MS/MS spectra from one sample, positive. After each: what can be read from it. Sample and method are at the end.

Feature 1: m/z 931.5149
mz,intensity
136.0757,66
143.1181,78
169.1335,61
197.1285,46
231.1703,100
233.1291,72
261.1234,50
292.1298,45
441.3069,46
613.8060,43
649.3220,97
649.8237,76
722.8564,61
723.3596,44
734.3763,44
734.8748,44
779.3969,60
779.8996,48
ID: Low-mass fragments fit 169.1335 C9H17N2O+, 143.1181 C7H15N2O+, 136.0757 C8H10NO+. Often a marker: 136.0757 (tyrosine immonium); isomers are possible. Observed at 5.3 min.

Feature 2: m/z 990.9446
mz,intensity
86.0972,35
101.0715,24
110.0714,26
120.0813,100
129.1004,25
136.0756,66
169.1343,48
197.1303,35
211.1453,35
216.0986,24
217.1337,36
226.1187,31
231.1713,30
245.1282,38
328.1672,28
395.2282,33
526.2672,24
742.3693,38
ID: Low-mass fragments fit 169.1343 C9H17N2O+, 136.0756 C8H10NO+, 120.0813 C8H10N+. Often a marker: 136.0756 (tyrosine immonium), 120.0813 (phenylalanine immonium); isomers are possible. Observed at 5.4 min.

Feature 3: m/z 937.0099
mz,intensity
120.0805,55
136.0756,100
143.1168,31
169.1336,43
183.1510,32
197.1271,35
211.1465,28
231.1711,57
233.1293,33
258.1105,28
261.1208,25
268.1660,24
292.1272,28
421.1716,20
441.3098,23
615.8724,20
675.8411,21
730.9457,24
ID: Low-mass fragments fit 169.1336 C9H17N2O+, 136.0756 C8H10NO+, 120.0805 C8H10N+. Often a marker: 136.0756 (tyrosine immonium), 120.0805 (phenylalanine immonium); isomers are possible. Observed at 5.3 min.

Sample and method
Source given for the study: food fermentation metagenome
Instrument: maXis
Preparation in this study: Ethanol extraction (FoodOmics protocol); C18 reversed-phase UHPLC on a Bruker maXis Impact QTOF, positive polarity, LC-MS and LC-MS/MS.
Treatment: fermented with yogurt culture
Method: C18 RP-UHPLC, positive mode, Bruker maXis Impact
Material: yogurt (milk with yogurt culture)
Extract: ethanol
Project: Qiime2 Metabolomics Plugin - Tutorial - Longitudinal Data
